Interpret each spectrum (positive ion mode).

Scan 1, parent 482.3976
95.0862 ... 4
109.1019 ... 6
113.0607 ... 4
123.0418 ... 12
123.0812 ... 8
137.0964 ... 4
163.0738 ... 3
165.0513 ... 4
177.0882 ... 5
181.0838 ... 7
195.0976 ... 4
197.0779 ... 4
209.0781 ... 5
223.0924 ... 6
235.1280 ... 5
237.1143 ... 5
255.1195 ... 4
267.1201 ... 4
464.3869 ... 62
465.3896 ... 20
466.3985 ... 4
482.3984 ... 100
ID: Losses from the precursor: H2O to 464.3869. Low-mass fragments fit 137.0964 C9H13O+, 113.0607 C6H9O2+, 109.1019 C8H13+, 95.0862 C7H11+. tR 8.8 min.

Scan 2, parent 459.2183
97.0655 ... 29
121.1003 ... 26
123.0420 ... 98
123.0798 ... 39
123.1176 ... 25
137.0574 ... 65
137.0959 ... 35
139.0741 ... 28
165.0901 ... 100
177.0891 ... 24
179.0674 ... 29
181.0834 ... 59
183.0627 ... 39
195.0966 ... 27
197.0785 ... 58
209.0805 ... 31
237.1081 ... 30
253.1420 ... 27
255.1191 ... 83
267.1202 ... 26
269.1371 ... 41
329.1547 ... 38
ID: Likely magnesium adduct ion: MgC16H38N3O8Cl+. (p = 0.57). tR 8.8 min.

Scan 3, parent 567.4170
81.0704 ... 27 = C6H9+
95.0853 ... 46 = C7H11+
97.1021 ... 35 = C7H13+
107.0859 ... 40 = C8H11+
109.1016 ... 47 = C8H13+
119.0854 ... 50 = C9H11+
121.1011 ... 76 = C9H13+
123.0415 ... 57
133.1004 ... 45 = C10H13+
135.1167 ... 51 = C10H15+
137.0960 ... 29 = C9H13O+
145.1006 ... 58 = C11H13+
147.1161 ... 39 = C11H15+
149.1314 ... 36
159.1155 ... 37
171.1163 ... 33 = C13H15+
173.1312 ... 33
193.0823 ... 31
209.0787 ... 37
247.2421 ... 56 = C18H31+
265.2524 ... 100 = C18H33O+
266.2563 ... 29
ID: Ion formula probably C40H55O2+. Another ion of the same compound would help confirm this. (p = 0.71). tR 9.0 min.

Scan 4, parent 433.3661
95.0864 ... 4
97.0650 ... 5 = C6H9O+
109.0640 ... 4
121.0626 ... 4
121.1021 ... 3
123.0409 ... 6
123.0829 ... 8
151.0753 ... 100 = C9H11O2+
152.0789 ... 12
169.0871 ... 3
191.0690 ... 3
191.1062 ... 6 = C12H15O2+
193.0859 ... 5 = C11H13O3+
197.0755 ... 4
209.0806 ... 5
223.0943 ... 3
251.1240 ... 5
375.1798 ... 3
375.2081 ... 4
431.2714 ... 5
431.3542 ... 9
433.3625 ... 4 = precursor
ID: Likely formula C28H48O3 ([M+H]+, ion C28H49O3+). This scan alone may not settle the call. (p = 0.89). tR 9.2 min.
Structure candidates for C28H48O3 [M+H]+, most likely first: 13'-Hydroxy-gamma-tocopherol, Cc1c(O)cc2c(c1C)OC(C)(CCCC(C)CCCC(C)CCCC(C)CO)CC2 (28%) | Cc1cc(O)c(C)c2c1OC(C)(CCCC(C)CCCC(C)CCCC(C)CO)CC2 (in silico) (4%) | none of these (68%)

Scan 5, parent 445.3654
95.0861 ... 4 = C7H11+
109.0994 ... 5
123.0413 ... 9
123.0806 ... 6
137.0953 ... 6 = C9H13O+
139.0739 ... 5
149.0973 ... 5
164.0831 ... 20 = C10H12O2+•
165.0907 ... 100 = C10H13O2+
166.0937 ... 9
167.1085 ... 4
177.0895 ... 12
181.0850 ... 6 = C10H13O3+
188.0439 ... 12
191.1045 ... 10
203.1068 ... 6 = C13H15O2+
205.1220 ... 13 = C13H17O2+
237.1452 ... 6
255.1192 ... 7
428.3641 ... 33 = C29H48O2+•
429.3672 ... 12
445.3633 ... 36 = precursor
ID: Likely formula C29H48O3 ([M+H]+, ion C29H49O3+). Class: Prenol lipids. (p = 0.83). tR 9.3 min.
Structure candidates for C29H48O3 [M+H]+, most likely first: Cc1c(C)c2c(c(C)c1O)CC(=O)C(C)(CCCC(C)CCCC(C)CCCC(C)C)O2 (17%) | Cc1c(C)c2c(c(C)c1O)CCC(C)(CCCC(C)CCCC(C)CCCC1(C)CO1)O2 (in silico) (6%) | none of these (77%)

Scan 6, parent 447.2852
95.0861 ... 4 = C7H11+
109.0652 ... 4 = C7H9O+
109.1012 ... 4
121.0996 ... 5
123.0813 ... 5
137.0955 ... 4
149.0950 ... 7
163.1102 ... 4
164.0835 ... 10 = C10H12O2+•
165.0908 ... 93 = C10H13O2+
166.0947 ... 10
169.0867 ... 4 = C9H13O3+
177.0897 ... 4 = C9H14NaO2+
181.0840 ... 4
188.0443 ... 17 = C9H9NaO3+•
189.0494 ... 5
191.1090 ... 4
205.1222 ... 7 = C13H17O2+
428.3632 ... 17
429.3678 ... 7
445.3624 ... 23
447.2858 ... 100 = precursor
ID: Ion formula probably C28H40NaO3+. (p = 0.71). tR 9.4 min.

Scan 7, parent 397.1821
93.0700 ... 22 = C7H9+
95.0861 ... 25 = C7H11+
109.1014 ... 37 = C8H13+
121.1017 ... 19 = C9H13+
123.0413 ... 81
123.0804 ... 31
123.1174 ... 39 = C9H15+
135.1170 ... 22 = C10H15+
137.0586 ... 21
137.0957 ... 22 = C9H13O+
149.1322 ... 25 = C11H17+
179.0681 ... 26 = C8H12NaO3+
181.0838 ... 23 = C8H14NaO3+
183.0634 ... 20 = C7H12NaO4+
193.0842 ... 42 = C9H14NaO3+
207.0990 ... 25 = C10H16NaO3+ (C8H14O5 lost)
209.0784 ... 100 = C9H14NaO4+ (C9H16O4 lost)
223.0939 ... 19 = C10H16NaO4+ (C8H14O4 lost)
237.1104 ... 24 = C11H18NaO4+ (C7H12O4 lost)
249.1103 ... 30 = C12H18NaO4+ (C6H12O4 lost)
267.1183 ... 38
397.1801 ... 21 = precursor
ID: Likely formula C18H30O8 ([M+Na]+, ion C18H30NaO8+). (p = 0.81). tR 9.4 min.

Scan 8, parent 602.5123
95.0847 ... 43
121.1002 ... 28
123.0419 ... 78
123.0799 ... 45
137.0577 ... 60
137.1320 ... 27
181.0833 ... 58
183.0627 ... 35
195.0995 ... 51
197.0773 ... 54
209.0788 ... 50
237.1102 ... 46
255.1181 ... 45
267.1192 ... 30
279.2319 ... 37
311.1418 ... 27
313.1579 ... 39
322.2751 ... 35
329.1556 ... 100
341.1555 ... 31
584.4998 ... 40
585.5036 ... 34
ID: Low-mass fragments fit 137.1320 C10H17+, 95.0847 C7H11+. tR 9.7 min.

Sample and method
Study organism: Homo sapiens
Instrument: maXis
This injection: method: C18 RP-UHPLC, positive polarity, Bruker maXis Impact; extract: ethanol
Data set: CIAO C18-LC-MS/MS Positive Polarity
Tags: fecal, plasma, food
